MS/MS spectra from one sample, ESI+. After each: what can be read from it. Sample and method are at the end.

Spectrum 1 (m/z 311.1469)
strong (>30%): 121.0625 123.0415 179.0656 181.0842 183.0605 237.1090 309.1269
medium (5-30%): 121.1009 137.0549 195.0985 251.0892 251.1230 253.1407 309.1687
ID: Ion formula probably C14H24NaO6+. This scan alone may not settle the call. Confidence 0.83. RT 9.2 min.
Peaks: 121.1009 C9H13+

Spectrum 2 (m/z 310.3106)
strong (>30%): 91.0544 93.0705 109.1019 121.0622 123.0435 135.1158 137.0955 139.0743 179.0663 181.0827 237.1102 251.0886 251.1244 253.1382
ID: Ion formula probably C20H40NO+. This scan alone may not settle the call. Some main peaks are unassigned, so the spectrum may be mixed. RT 9.1 min.

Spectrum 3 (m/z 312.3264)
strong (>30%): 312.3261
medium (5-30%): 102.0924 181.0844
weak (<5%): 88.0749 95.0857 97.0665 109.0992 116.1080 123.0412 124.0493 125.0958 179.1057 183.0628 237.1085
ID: Ion formula probably C20H42NO+. This scan alone may not settle the call. RT 9.0 min.

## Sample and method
Instrument: maXis
Study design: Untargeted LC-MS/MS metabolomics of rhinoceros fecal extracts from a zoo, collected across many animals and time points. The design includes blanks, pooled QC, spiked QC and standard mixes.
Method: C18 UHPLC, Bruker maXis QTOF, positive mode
Run type: blank
Title: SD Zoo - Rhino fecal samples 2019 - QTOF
Tags: rhino, transition, fecal metabolome
Repository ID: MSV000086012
